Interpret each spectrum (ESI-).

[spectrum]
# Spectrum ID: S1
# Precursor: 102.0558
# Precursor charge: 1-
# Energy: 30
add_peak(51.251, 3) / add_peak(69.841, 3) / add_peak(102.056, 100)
The ion is C4H8NO2-. May be an in-source fragment. Retention 7.8 min.

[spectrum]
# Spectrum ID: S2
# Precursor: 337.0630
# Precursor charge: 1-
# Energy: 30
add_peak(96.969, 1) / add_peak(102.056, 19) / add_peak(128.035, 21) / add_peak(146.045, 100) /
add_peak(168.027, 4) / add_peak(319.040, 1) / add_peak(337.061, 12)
Formula candidates: C9H13N4O10- 0.29. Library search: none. Retention 7.8 min.

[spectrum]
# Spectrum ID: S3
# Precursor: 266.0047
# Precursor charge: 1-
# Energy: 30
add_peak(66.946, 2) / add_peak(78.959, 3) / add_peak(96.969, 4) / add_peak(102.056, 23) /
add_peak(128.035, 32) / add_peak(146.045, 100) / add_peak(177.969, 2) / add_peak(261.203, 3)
Formula: undetermined. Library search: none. Retention 7.8 min.

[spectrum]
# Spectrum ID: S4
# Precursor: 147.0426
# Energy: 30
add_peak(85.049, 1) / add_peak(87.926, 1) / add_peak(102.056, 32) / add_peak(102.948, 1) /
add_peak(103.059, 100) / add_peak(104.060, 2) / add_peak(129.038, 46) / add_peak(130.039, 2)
Ion formula probably C9H7O2-. Much of the strong signal is not assigned to this ion. The spectrum may be mixed. Retention 7.8 min.

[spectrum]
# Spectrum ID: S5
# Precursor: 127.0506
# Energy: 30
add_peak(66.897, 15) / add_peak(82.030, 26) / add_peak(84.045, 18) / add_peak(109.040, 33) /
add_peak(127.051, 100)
C5H7N2O2-; most likely C5H8N2O2 as [M-H]-. No structure assigned. Estimated probability 0.84. Retention 7.8 min.
Peaks: 82.030 C4H4NO- loss of CH3NO; 84.045 C4H6NO- loss of HNCO; 109.040 C5H5N2O- loss of H2O; 127.051 C5H7N2O2- (precursor)

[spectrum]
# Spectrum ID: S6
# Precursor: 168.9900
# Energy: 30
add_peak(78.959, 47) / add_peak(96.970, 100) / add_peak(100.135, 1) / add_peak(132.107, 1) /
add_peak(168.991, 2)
Likely Dihydroxyacetone phosphate, O=C(CO)COP(=O)(O)O (C3H7O6P, [M-H]-). Estimated probability 0.78. Retention 7.8 min.
Ranked candidates for C3H7O6P [M-H]-: Dihydroxyacetone phosphate, O=C(CO)COP(=O)(O)O: 78%; something else: 22%
Peaks: 78.959 O3P- metaphosphate; 96.970 H2O4P- dihydrogen phosphate; 168.991 C3H6O6P- (precursor)

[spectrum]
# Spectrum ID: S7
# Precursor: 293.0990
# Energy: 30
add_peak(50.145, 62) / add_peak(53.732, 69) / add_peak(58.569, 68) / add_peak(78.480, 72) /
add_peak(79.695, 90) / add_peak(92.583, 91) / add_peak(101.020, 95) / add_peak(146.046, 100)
The ion is C10H17N2O8-. Another ion of the same compound would help confirm this. Much of the strong signal is not assigned to this ion. Retention 7.8 min.

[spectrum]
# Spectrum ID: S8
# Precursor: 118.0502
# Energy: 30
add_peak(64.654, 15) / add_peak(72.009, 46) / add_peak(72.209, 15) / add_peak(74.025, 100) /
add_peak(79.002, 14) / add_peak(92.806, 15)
C4H8NO3-; most likely C4H9NO3 as [M-H]-. No structure assigned. Estimated probability 0.98. Retention 7.8 min.
Ranked candidates for C4H9NO3 [M-H]-: threonine, CC(O)C(N)C(=O)O: 38%; 2,3-dihydroxybutanamide, CC(O)C(O)C(N)=O: 29%; O-methylserine, COCC(N)C(=O)O: 14%; something else: 19%
Peaks: 72.009 C2H2NO2- loss of C2H6O; 74.025 C2H4NO2- loss of C2H4O

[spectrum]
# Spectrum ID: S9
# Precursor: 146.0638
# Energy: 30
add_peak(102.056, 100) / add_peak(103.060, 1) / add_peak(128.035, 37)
Likely Glutamine, NC(=O)CCC(N)C(=O)O (C5H10N2O3, [M-H]-). Class: Carboxylic acids and derivatives. What was isolated is the M+1 isotope of that ion. Estimated probability 0.71. The spectrum may be mixed. Retention 7.8 min.

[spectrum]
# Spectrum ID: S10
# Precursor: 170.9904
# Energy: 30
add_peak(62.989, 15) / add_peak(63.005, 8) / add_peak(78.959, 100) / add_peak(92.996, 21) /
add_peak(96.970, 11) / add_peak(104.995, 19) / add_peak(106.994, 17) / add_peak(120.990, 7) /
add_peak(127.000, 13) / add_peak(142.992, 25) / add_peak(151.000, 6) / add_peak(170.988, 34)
Ion formula probably C4H2F3O4-. Retention 7.8 min.

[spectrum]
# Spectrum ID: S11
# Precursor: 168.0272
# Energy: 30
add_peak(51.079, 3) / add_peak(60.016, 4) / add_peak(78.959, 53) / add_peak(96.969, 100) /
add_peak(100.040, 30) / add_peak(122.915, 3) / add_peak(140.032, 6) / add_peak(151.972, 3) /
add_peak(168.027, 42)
The ion is C5H7NNaO4-. Another ion of the same compound would help confirm this. Much of the strong signal is not assigned to this ion. Retention 7.8 min.

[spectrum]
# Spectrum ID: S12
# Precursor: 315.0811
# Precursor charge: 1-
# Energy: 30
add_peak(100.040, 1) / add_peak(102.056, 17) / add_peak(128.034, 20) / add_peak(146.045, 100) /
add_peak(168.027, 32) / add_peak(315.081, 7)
Formula candidates: C12H15N2O8- 0.28. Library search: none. Retention 7.9 min.

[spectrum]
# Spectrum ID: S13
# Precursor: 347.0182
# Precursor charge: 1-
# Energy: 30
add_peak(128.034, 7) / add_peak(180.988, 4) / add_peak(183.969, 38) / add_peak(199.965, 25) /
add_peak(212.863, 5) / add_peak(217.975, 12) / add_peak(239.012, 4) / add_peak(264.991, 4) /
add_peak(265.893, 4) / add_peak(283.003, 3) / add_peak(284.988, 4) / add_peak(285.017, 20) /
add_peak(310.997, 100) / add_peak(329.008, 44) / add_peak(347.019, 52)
Losses from the precursor: H2O to 329.008, 2 H2O to 310.997, C5H7NO3 to 217.975. Formula candidates: C11H11N2O9S- 0.51. Top candidate: [M-H]- of C11H12N2O9S. Under C11H11N2O9S-: assigned ions: 329.008 C11H9N2O8S-, 310.997 C11H7N2O7S-, 285.017 C10H9N2O6S-, 217.975 C6H4NO6S-, 128.034 C5H6NO3-. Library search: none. Retention 7.9 min.

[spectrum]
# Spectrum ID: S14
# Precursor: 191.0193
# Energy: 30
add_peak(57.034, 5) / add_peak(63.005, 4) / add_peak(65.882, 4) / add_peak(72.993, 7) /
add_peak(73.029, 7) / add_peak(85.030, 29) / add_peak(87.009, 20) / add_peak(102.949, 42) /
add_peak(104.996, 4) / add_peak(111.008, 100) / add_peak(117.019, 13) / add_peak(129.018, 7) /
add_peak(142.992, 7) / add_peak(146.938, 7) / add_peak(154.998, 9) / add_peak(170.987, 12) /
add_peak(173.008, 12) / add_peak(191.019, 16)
Likely Citric acid, O=C(O)CC(O)(CC(=O)O)C(=O)O (C6H8O7, [M-H]-). Class: Carboxylic acids and derivatives. Estimated probability 0.89. Retention 7.9 min.
Ranked candidates for C6H8O7 [M-H]-: Citric acid, O=C(O)CC(O)(CC(=O)O)C(=O)O: 89%; something else: 11%
Peaks: 57.034 C3H5O-; 72.993 C2HO3-; 73.029 C3H5O2-; 85.030 C4H5O2-; 87.009 C3H3O3-; 111.008 C5H3O3- loss of CH4O4; 117.019 C4H5O4- loss of C2H2O3; 129.018 C5H5O4- loss of CH2O3; 173.008 C6H5O6- loss of H2O; 191.019 C6H7O7- (precursor)

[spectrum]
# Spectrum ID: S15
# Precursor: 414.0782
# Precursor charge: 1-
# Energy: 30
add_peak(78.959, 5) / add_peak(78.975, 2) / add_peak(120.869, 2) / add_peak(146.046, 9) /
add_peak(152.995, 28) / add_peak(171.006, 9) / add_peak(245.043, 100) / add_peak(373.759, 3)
Formula candidates: C13H21NO12P- 0.31. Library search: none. Retention 7.9 min.

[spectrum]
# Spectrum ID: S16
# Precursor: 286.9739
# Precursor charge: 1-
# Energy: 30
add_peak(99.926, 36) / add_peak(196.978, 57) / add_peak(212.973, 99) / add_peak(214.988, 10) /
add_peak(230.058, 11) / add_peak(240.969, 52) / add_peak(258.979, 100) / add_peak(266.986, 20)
Likely inorganic or metal-containing ion. Estimated probability 0.80. Retention 7.9 min.

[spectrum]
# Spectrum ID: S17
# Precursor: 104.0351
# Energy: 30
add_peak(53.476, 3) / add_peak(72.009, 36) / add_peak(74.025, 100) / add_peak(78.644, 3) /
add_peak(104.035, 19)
C3H6NO3-; most likely C3H7NO3 as [M-H]-. No structure assigned. This scan alone may not settle the call. Estimated probability 0.91. Retention 7.9 min.
Ranked candidates for C3H7NO3 [M-H]-: SERINE, NC(CO)C(=O)O: 40%; 2,3-dihydroxypropanamide, NC(=O)C(O)CO: 19%; something else: 41%
Peaks: 72.009 C2H2NO2- loss of CH4O; 74.025 C2H4NO2- loss of CH2O; 104.035 C3H6NO3- (precursor)

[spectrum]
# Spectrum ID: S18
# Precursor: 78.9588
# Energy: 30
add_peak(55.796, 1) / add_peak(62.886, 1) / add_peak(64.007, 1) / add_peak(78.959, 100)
The ion is O3P-. May be an in-source fragment. Retention 7.9 min.

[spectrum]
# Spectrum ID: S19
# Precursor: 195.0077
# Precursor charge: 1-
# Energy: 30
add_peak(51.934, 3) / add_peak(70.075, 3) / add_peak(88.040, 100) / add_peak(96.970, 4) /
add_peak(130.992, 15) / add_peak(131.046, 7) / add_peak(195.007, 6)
Losses from the precursor: CH2O2 + H2O to 130.992. Formula candidates: C4H7N2O5S- 0.85. Top candidate: [M-H]- of C4H8N2O5S. Under C4H7N2O5S-: assigned ions: 131.046 C4H7N2O3-, 130.992 C3H3N2O2S-, 88.040 C3H6NO2-. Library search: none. Retention 8.0 min.

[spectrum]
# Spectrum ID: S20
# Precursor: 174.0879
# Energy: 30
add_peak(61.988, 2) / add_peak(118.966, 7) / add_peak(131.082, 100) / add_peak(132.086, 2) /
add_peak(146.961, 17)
Ion formula probably C6H12N3O3-. Estimated probability 0.58. Retention 8.1 min.
Peaks: 131.082 C5H11N2O2- loss of HNCO

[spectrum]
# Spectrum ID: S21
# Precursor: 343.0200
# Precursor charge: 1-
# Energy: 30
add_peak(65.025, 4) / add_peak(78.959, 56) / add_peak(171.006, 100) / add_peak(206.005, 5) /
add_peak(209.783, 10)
Ion formula probably C6H17O12P2-. This scan alone may not settle the call. Estimated probability 0.85. Retention 8.2 min.
Peaks: 65.025 CH5O3-; 78.959 O3P-; 171.006 C3H8O6P-

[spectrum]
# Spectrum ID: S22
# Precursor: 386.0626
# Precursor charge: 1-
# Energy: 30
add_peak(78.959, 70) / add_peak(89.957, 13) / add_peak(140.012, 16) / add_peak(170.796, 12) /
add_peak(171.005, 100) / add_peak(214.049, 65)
Formula candidates: C10H17N3O11P- 0.22. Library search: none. Retention 8.2 min.

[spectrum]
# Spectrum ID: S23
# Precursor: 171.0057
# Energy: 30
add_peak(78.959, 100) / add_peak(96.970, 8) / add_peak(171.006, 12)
C3H8O6P-; most likely C3H9O6P as [M-H]-. No structure assigned. Estimated probability 0.96. Retention 8.2 min.
Ranked candidates for C3H9O6P [M-H]-: Glycerol 3-phosphate, O=P(O)(O)OCC(O)CO: 48%; Glycerol 2-phosphate, O=P(O)(O)OC(CO)CO: 23%; something else: 29%
Peaks: 78.959 O3P- loss of C3H8O3; 96.970 H2O4P- loss of C3H6O2; 171.006 C3H8O6P- (precursor)

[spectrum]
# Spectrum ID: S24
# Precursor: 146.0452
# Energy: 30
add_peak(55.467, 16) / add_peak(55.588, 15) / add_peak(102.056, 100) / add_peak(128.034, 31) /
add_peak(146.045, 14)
The ion is C5H8NO4-. Estimated probability 1.00. Retention 8.2 min.
Peaks: 102.056 C4H8NO2- loss of CO2; 128.034 C5H6NO3- loss of H2O; 146.045 C5H8NO4- (precursor)

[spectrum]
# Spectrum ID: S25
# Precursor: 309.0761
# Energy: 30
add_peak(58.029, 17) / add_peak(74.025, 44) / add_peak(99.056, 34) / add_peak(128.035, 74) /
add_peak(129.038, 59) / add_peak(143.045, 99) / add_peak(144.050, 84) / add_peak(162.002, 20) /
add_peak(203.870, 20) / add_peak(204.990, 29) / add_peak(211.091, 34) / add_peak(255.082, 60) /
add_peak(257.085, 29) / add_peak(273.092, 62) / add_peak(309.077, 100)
Formula candidates: C10H17N2O7S- 0.21. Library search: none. Retention 8.2 min.

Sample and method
MS platform: Thermo Q Exactive HF hybrid Orbitrap
This injection: run type: pooled QC; material: HEK cells; chromatography: HILIC; XBridge BEH Amide (100 x 2.1mm,2.5um)
Dataset: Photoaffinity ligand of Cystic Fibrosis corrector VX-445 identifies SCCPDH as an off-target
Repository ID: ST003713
